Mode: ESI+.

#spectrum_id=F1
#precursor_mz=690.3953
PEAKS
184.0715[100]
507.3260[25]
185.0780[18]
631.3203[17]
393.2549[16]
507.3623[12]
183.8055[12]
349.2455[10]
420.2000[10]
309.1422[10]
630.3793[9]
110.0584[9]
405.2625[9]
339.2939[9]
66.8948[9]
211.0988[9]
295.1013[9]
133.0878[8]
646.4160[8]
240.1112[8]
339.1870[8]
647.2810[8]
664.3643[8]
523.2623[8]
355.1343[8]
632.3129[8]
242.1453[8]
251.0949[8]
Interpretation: Best ion formula, uncertain: C34H61NO11P+. A better scan would help confirm this. Elutes at 426 s.

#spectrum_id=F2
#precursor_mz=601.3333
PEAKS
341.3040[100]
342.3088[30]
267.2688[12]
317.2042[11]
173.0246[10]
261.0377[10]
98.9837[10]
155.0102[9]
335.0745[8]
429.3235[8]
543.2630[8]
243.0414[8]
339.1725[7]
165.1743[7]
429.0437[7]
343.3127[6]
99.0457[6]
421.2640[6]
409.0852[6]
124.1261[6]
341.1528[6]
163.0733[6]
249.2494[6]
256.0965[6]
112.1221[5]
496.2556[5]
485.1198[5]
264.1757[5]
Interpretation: Likely the lipid LPI 18:0 (C27H53O12P, [M+H]+). Estimated probability 0.75. Elutes at 436 s.
Assigned peaks: 98.9837: H4O4P+; 155.0102: C3H8O5P+; 243.0414: C10H12O5P+; 261.0377: C6H14O9P+; 267.2688: C18H35O+; 335.0745: C9H20O11P+; 341.3040: C21H41O3+; 429.3235: C24H45O6+

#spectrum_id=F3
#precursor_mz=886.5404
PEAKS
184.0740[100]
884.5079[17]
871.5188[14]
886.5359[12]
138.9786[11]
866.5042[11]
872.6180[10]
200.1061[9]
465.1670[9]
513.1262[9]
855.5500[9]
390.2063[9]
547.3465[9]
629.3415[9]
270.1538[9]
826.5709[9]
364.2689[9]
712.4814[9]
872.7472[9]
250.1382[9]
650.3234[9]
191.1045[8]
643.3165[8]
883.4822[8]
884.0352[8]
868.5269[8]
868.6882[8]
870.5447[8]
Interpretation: Best ion formula, uncertain: C46H81NO13P+. Estimated probability 0.63. Elutes at 439 s.
Assigned peaks: 138.9786: C2H4O5P+; 200.1061: C13H14NO+; 270.1538: C10H24NO7+; 364.2689: C18H38NO6+; 547.3465: C28H51O10+; 871.5188: C45H78NO13P+•; 886.5359: C46H81NO13P+ precursor

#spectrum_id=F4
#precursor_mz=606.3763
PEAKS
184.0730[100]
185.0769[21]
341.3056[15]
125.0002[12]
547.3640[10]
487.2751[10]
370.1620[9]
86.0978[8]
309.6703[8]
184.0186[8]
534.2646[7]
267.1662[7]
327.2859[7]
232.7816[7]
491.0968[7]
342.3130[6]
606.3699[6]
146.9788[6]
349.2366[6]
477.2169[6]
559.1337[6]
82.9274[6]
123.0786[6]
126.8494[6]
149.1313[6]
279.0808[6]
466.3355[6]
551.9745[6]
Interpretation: A weak lead: PC 22:2;O, C30H56NO9P, [M+H]+. Estimated probability 0.58. Elutes at 441 s.
Assigned peaks: 125.0002: C2H6O4P+; 341.3056: C21H41O3+; 349.2366: C21H33O4+; 370.1620: C14H29NO8P+; 606.3699: C30H57NO9P+ precursor

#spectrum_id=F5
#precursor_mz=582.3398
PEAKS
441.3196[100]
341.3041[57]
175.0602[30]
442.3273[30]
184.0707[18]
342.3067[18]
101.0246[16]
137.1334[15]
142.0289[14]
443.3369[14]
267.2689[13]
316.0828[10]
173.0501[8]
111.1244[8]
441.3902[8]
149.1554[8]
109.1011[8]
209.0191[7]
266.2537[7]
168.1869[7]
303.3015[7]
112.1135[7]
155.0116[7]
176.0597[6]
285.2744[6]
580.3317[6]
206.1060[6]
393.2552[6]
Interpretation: Best ion formula, uncertain: C27H53NO10P+. Class: Glycerophospholipids. Estimated probability 0.60. Elutes at 456 s.
Assigned peaks: 109.1011: C8H13+; 137.1334: C10H17+; 175.0602: C7H11O5+; 267.2689: C18H35O+; 341.3041: C21H41O3+; 441.3196: C25H45O6+; 442.3273: C21H49NO6P+; 443.3369: C25H47O6+

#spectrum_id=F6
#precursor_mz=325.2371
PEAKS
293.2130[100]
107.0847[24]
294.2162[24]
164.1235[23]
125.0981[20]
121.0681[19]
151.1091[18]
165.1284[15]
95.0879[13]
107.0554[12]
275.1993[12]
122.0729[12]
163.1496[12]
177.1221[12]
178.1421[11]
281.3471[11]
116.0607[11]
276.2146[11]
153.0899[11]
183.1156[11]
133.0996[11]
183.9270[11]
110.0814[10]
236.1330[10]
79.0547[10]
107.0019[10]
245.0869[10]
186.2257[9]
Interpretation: Best ion formula, uncertain: C19H33O4+. Elutes at 462 s.

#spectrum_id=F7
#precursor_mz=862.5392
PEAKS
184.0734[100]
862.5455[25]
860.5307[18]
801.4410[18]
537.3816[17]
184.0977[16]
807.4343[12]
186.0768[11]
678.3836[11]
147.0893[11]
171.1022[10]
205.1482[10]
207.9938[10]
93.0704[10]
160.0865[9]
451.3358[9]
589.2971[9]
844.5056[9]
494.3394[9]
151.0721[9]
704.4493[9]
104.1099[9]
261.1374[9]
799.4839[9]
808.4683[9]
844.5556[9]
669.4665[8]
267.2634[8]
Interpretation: Low-mass fragments fit 171.1022 C9H15O3+, 160.0865 C9H10N3+, 93.0704 C7H9+. No formula scored well. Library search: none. Elutes at 465 s.

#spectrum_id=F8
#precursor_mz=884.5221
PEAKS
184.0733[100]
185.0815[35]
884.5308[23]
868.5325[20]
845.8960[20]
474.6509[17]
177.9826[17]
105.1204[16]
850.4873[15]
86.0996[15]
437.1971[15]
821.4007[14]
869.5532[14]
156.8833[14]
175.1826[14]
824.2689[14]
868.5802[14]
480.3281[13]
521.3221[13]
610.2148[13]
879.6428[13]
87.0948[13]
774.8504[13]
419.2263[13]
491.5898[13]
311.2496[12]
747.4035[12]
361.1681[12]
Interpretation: Best ion formula, uncertain: C46H79NO13P+. A better scan would help confirm this. Estimated probability 0.78. Elutes at 467 s.
Assigned peaks: 185.0815: C9H13O4+; 361.1681: C23H23NO3+•; 419.2263: C20H35O9+; 437.1971: C26H29O6+; 480.3281: C34H42NO+; 521.3221: C26H50O8P+; 747.4035: C37H64O13P+; 850.4873: C45H73NO12P+ (loss of CH6O); 884.5308: C46H79NO13P+ precursor

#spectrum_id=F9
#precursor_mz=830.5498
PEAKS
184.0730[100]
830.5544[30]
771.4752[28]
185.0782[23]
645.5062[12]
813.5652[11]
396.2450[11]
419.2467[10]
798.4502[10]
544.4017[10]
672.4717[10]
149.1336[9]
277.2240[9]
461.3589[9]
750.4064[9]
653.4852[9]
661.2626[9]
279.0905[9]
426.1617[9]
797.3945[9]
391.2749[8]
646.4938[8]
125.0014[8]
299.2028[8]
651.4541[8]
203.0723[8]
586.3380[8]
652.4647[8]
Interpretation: Best ion formula, uncertain: C44H81NO11P+. A better scan would help confirm this. Estimated probability 0.72. Elutes at 471 s.
Assigned peaks: 419.2467: C27H33NO3+•; 544.4017: C33H54NO5+; 586.3380: C26H53NO11P+; 645.5062: C40H69O6+; 646.4938: C39H69NO4P+; 651.4541: C41H64O4P+; 830.5544: C44H81NO11P+ precursor

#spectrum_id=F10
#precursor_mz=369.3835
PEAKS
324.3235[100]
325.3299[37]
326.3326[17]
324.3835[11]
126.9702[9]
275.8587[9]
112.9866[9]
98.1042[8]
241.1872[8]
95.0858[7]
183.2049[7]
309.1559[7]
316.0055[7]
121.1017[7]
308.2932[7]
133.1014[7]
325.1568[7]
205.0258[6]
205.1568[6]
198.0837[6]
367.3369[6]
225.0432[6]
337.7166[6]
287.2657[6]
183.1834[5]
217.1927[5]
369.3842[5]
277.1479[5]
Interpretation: Best ion formula, uncertain: C23H49N2O+. Elutes at 473 s.

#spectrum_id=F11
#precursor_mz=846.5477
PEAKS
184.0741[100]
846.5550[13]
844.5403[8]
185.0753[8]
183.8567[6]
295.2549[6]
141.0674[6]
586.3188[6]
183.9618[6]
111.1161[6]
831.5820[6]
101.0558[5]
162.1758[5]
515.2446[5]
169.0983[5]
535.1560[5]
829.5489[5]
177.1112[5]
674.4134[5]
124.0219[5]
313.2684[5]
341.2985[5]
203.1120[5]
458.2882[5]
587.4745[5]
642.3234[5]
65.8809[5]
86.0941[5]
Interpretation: C44H81NO12P+; most likely C44H80NO12P as [M+H]+. No structure assigned. Class: Glycerophospholipids. Estimated probability 0.75. Elutes at 476 s.
Assigned peaks: 111.1161: C8H15+; 141.0674: C4H14O3P+; 169.0983: C6H18O3P+; 846.5550: C44H81NO12P+ precursor

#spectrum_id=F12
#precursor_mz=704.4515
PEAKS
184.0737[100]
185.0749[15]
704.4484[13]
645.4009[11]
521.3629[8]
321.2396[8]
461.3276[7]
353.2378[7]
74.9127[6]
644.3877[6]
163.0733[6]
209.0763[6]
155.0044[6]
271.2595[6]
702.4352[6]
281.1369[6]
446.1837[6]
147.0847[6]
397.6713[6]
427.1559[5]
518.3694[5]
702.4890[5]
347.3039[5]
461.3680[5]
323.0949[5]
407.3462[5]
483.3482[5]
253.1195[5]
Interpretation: A weak lead: PS 30:2, C36H66NO10P, [M+H]+. Estimated probability 0.58. Elutes at 477 s.
Assigned peaks: 253.1195: C10H22O5P+; 281.1369: C15H21O5+; 461.3276: C28H45O5+; 645.4009: C33H60NO9P+•; 704.4484: C36H67NO10P+ precursor

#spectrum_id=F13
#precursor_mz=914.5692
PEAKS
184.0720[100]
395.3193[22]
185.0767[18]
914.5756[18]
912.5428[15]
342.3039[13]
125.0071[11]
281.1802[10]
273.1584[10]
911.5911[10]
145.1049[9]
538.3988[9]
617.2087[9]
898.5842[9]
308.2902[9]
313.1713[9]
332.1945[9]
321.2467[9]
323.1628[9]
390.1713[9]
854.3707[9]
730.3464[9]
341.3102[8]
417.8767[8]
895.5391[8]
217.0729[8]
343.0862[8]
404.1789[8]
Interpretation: Best ion formula, uncertain: C48H85NO13P+. A better scan would help confirm this. Estimated probability 0.74. Elutes at 478 s.
Assigned peaks: 125.0071: C2H5O6+; 390.1713: C24H24NO4+; 395.3193: C27H41NO+•; 914.5756: C48H85NO13P+ precursor

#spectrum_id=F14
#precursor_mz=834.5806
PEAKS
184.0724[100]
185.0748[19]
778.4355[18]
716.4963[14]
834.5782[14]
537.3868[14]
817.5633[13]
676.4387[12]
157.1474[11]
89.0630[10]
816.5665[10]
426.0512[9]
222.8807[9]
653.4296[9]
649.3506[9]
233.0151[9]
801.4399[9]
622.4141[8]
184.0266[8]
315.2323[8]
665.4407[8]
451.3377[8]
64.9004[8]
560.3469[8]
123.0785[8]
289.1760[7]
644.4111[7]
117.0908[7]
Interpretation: Best ion formula, uncertain: C44H85NO11P+. A better scan would help confirm this. Estimated probability 0.62. Elutes at 479 s.
Assigned peaks: 117.0908: C6H13O2+; 315.2323: C21H31O2+; 451.3377: C34H43+; 644.4111: C30H63NO11P+; 665.4407: C34H66O10P+; 817.5633: C44H82O11P+ (loss of NH3); 834.5782: C44H85NO11P+ precursor

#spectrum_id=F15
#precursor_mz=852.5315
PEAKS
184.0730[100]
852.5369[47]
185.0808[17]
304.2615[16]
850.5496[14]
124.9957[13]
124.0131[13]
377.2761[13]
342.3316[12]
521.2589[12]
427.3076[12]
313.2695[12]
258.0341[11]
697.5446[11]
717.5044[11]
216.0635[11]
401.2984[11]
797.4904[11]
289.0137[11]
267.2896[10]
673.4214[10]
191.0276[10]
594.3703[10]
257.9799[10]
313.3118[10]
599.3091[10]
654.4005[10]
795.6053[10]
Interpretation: Best ion formula, uncertain: C46H79NO11P+. A better scan would help confirm this. Estimated probability 0.63. Elutes at 481 s.
Assigned peaks: 185.0808: C9H13O4+; 216.0635: C5H15NO6P+; 257.9799: C8H5NO7P+; 313.3118: C20H41O2+; 594.3703: C33H55O7P+•; 654.4005: C31H61NO11P+; 673.4214: C39H62O7P+; 717.5044: C39H74O9P+; 852.5369: C46H79NO11P+ precursor

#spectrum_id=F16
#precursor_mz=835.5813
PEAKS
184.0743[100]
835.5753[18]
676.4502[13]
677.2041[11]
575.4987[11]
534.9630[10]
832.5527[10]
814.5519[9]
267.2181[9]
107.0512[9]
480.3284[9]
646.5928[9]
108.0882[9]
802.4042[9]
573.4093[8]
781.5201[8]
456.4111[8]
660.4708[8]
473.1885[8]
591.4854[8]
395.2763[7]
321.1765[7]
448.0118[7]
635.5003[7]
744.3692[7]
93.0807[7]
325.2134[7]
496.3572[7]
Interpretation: Best ion formula, uncertain: C43H84N2O11P+. A better scan would help confirm this. Estimated probability 0.72. Elutes at 483 s.
Assigned peaks: 395.2763: C18H39N2O7+; 473.1885: C17H34N2O11P+; 496.3572: C28H51NO4P+; 835.5753: C43H84N2O11P+ precursor

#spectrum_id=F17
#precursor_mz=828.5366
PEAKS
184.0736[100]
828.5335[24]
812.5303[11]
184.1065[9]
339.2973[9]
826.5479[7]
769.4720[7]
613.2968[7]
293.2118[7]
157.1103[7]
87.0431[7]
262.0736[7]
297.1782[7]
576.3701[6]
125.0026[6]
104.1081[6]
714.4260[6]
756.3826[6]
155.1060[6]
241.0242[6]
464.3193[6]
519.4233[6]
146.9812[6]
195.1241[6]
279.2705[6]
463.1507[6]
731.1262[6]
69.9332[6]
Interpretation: C44H79NO11P+; most likely C44H78NO11P as [M+H]+. No structure assigned. Class: Glycerophospholipids. Estimated probability 0.75. Elutes at 490 s.
Assigned peaks: 87.0431: C4H7O2+; 155.1060: C9H15O2+; 293.2118: C18H29O3+; 464.3193: C23H46NO8+; 519.4233: C29H59O7+; 828.5335: C44H79NO11P+ precursor
Chance of each structure for C44H78NO11P [M+H]+: CCCCCC=CCC1C(=CC2OC2CCCC(=O)OC(COC(=O)CCCCCCCCCCCCCCC)COP(=O)([O-])OCC[N+](C)(C)C)C(=O)CC1O 0.30; CCC=CCC(O)C=CC1C2CC(OO2)C1CC=CCCCC(=O)OC(COC(=O)CCCCCCCCCCCCCCC)COP(=O)([O-])OCC[N+](C)(C)C 0.07; not listed 0.63

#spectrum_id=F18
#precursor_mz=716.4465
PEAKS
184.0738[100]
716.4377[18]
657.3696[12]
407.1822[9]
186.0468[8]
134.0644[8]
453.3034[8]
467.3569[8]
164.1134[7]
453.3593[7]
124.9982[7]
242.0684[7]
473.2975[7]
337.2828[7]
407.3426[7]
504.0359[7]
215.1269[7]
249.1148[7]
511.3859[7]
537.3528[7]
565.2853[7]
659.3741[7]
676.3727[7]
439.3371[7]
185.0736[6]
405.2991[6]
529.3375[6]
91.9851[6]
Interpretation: Best ion formula, uncertain: C35H68NNaO10P+. Class: Glycerophospholipids. Estimated probability 0.60. Elutes at 490 s.
Assigned peaks: 215.1269: C11H19O4+; 439.3371: C24H48NaO5+; 453.3593: C27H49O5+

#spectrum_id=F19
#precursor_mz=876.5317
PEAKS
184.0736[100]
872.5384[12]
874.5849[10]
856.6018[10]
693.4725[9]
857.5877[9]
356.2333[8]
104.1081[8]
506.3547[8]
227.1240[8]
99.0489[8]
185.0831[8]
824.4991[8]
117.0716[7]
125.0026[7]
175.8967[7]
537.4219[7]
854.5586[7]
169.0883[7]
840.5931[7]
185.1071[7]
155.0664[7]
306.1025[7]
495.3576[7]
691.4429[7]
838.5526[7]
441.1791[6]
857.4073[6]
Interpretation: Best ion formula, uncertain: C46H80NNaO11P+. Another ion of the same compound would help confirm this. Estimated probability 0.62. Elutes at 491 s.
Assigned peaks: 227.1240: C10H20NaO4+

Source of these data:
Source: Mus musculus
MS platform: maXis
Sex: female
Health: healthy
Extract: ethanol-water (9:1)
Genotype: specific pathogen free
Method: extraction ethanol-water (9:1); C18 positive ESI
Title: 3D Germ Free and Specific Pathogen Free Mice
Tags: mouse
Accession: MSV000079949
